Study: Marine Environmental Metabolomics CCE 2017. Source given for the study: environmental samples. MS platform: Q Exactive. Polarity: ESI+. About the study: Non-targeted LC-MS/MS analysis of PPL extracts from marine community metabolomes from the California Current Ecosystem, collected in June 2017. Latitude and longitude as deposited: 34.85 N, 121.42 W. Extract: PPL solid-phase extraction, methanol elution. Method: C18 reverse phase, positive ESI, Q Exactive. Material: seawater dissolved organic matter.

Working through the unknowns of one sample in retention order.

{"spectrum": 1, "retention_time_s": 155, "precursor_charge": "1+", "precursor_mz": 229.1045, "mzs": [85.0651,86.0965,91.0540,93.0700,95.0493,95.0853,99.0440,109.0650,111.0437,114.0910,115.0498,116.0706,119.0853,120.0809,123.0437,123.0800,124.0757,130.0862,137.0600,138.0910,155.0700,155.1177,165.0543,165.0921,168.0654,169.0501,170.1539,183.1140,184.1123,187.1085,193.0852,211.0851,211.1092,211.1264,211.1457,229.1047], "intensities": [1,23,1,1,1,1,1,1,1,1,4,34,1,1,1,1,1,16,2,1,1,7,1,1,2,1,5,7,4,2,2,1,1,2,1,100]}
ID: By mass alone: 168.0654 C8H10NO3+, 155.1177 C8H15N2O+, 86.0965 C5H12N+.

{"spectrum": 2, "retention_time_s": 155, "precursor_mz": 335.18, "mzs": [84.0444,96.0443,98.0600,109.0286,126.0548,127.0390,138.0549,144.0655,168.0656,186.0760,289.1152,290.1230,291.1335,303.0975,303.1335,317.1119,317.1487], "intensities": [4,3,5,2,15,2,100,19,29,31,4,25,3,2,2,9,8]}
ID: By mass alone: 144.0655 C6H10NO3+, 138.0549 C7H8NO2+, 126.0548 C6H8NO2+.

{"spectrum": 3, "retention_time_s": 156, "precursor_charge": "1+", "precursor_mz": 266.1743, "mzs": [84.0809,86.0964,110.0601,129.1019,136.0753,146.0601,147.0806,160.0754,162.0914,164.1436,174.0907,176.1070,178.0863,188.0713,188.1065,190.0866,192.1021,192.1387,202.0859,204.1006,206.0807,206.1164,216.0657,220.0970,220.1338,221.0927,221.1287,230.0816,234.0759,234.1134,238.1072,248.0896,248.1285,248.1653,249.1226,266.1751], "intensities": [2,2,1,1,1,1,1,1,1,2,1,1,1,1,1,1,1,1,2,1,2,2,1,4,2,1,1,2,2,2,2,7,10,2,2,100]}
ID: By mass alone: 164.1436 C11H18N+, 136.0753 C8H10NO+, 110.0601 C6H8NO+, 86.0964 C5H12N+, 84.0809 C5H10N+.

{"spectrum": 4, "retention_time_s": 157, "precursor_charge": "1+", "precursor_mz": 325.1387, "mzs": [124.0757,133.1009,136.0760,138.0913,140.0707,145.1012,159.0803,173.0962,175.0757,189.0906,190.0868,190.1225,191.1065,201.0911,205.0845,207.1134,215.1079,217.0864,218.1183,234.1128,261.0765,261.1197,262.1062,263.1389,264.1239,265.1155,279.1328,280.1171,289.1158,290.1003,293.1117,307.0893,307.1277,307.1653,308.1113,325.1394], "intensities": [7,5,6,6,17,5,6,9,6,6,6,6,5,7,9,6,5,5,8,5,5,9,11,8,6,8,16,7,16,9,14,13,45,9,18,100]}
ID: By mass alone: 140.0707 C7H10NO2+, 138.0913 C8H12NO+, 136.0760 C8H10NO+, 133.1009 C10H13+, 124.0757 C7H10NO+.

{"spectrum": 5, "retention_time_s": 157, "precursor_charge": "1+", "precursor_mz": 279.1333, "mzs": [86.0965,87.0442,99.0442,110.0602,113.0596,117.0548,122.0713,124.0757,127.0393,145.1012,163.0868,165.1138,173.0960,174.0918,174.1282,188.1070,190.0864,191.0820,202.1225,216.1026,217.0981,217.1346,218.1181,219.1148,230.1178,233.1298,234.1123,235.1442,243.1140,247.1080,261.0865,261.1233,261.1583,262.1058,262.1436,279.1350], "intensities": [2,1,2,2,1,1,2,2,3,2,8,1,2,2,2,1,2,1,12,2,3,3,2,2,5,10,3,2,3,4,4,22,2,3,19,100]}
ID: By mass alone: 174.1282 C12H16N+, 127.0393 C6H7O3+, 124.0757 C7H10NO+, 122.0713 C6H8N3+, 117.0548 C5H9O3+, 113.0596 C6H9O2+, 110.0602 C6H8NO+, 99.0442 C5H7O2+, 87.0442 C4H7O2+, 86.0965 C5H12N+.

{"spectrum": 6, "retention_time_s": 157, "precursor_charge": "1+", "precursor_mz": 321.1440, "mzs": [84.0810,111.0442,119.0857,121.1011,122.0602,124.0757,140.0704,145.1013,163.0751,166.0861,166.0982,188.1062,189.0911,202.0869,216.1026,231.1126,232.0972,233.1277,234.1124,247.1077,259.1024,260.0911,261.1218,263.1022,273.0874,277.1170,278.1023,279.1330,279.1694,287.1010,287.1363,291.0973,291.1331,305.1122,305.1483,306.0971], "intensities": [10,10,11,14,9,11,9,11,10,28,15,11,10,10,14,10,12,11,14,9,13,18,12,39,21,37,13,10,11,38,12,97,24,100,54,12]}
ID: By mass alone: 140.0704 C7H10NO2+, 124.0757 C7H10NO+, 122.0602 C7H8NO+, 121.1011 C9H13+, 119.0857 C9H11+, 111.0442 C6H7O2+, 84.0810 C5H10N+.

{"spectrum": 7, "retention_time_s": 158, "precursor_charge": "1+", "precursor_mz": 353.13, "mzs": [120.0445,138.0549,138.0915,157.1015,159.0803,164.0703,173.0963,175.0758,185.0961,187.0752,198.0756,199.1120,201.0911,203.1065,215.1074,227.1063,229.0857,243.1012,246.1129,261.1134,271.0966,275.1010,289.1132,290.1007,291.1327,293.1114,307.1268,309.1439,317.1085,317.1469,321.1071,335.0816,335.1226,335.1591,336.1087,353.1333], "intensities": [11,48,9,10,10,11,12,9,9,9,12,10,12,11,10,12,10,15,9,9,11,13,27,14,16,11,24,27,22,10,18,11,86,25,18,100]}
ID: Likely calcium adduct ion: CaC11H27N3O5S+.

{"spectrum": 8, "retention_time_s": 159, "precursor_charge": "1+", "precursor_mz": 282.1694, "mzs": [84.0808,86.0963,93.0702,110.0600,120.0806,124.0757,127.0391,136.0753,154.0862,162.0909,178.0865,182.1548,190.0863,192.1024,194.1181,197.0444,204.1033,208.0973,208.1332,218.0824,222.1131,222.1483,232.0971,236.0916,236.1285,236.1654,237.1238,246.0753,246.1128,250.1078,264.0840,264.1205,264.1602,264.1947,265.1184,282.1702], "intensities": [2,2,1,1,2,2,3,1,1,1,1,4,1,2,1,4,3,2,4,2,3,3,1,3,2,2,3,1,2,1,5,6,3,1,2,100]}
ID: By mass alone: 154.0862 C8H12NO2+, 136.0753 C8H10NO+, 127.0391 C6H7O3+, 124.0757 C7H10NO+, 120.0806 C8H10N+, 110.0600 C6H8NO+, 93.0702 C7H9+, 86.0963 C5H12N+, 84.0808 C5H10N+.

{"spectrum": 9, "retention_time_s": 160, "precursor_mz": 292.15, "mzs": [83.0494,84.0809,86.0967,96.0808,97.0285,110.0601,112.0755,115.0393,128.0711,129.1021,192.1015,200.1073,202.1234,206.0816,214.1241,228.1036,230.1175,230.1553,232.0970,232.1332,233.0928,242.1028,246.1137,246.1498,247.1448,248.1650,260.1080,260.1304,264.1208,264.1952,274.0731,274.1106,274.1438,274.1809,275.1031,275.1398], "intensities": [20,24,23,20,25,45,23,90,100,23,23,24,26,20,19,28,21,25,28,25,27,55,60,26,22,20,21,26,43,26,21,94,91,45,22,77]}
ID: By mass alone: 129.1021 C6H13N2O+, 128.0711 C6H10NO2+, 115.0393 C5H7O3+, 112.0755 C6H10NO+, 110.0601 C6H8NO+, 97.0285 C5H5O2+, 96.0808 C6H10N+, 86.0967 C5H12N+, 84.0809 C5H10N+, 83.0494 C5H7O+.

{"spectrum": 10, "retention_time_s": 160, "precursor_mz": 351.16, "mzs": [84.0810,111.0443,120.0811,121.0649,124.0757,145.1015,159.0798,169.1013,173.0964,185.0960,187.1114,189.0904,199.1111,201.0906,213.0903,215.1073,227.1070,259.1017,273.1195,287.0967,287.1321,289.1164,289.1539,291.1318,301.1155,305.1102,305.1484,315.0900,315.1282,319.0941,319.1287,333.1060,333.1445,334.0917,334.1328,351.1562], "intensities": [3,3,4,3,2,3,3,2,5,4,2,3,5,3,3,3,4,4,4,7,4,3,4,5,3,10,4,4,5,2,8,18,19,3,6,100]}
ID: By mass alone: 169.1013 C13H13+, 124.0757 C7H10NO+, 121.0649 C8H9O+, 120.0811 C8H10N+, 111.0443 C6H7O2+, 84.0810 C5H10N+.

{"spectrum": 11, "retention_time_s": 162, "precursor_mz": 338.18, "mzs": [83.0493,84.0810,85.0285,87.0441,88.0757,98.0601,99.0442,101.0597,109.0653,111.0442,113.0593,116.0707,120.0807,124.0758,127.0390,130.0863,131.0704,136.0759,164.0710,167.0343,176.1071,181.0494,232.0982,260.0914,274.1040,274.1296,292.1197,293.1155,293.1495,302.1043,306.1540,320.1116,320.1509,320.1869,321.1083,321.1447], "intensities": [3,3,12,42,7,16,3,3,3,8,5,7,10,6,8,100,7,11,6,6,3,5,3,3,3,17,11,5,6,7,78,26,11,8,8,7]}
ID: By mass alone: 136.0759 C8H10NO+, 131.0704 C6H11O3+, 130.0863 C6H12NO2+, 127.0390 C6H7O3+, 124.0758 C7H10NO+, 120.0807 C8H10N+, 116.0707 C5H10NO2+, 111.0442 C6H7O2+, 98.0601 C5H8NO+, 88.0757 C4H10NO+, 87.0441 C4H7O2+, 85.0285 C4H5O2+.

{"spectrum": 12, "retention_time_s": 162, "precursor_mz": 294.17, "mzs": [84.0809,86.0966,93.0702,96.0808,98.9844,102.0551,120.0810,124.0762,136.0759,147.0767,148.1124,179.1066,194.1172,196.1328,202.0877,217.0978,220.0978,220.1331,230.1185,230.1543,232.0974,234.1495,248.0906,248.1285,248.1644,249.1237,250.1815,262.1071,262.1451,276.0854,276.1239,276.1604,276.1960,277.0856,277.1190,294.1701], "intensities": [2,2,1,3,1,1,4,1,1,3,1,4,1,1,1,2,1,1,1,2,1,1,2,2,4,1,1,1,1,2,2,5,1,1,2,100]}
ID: By mass alone: 148.1124 C10H14N+, 136.0759 C8H10NO+, 124.0762 C7H10NO+, 120.0810 C8H10N+, 102.0551 C4H8NO2+, 96.0808 C6H10N+, 93.0702 C7H9+, 86.0966 C5H12N+, 84.0809 C5H10N+.

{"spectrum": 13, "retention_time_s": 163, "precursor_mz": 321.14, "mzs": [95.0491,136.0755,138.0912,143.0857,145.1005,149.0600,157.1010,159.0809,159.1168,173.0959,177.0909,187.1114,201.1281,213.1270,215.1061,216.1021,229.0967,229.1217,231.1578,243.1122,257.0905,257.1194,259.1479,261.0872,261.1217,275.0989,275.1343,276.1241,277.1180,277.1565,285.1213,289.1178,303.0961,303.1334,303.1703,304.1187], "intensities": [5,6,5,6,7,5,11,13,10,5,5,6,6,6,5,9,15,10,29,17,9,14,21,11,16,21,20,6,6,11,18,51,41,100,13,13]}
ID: Likely calcium adduct ion: CaC11H27N3O3S+.

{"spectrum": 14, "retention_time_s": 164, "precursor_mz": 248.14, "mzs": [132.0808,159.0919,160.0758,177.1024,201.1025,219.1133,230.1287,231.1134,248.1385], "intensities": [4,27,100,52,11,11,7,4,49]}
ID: By mass alone: 159.0919 C10H11N2+.

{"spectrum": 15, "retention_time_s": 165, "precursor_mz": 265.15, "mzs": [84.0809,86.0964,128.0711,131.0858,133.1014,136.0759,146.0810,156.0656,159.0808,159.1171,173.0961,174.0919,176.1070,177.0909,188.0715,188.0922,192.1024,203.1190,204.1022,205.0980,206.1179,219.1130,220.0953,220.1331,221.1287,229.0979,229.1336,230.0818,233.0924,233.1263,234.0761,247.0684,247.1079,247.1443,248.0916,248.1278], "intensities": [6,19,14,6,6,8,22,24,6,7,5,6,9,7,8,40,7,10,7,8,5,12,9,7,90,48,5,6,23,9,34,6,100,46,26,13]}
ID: By mass alone: 146.0810 C6H12NO3+, 128.0711 C6H10NO2+, 86.0964 C5H12N+, 84.0809 C5H10N+.
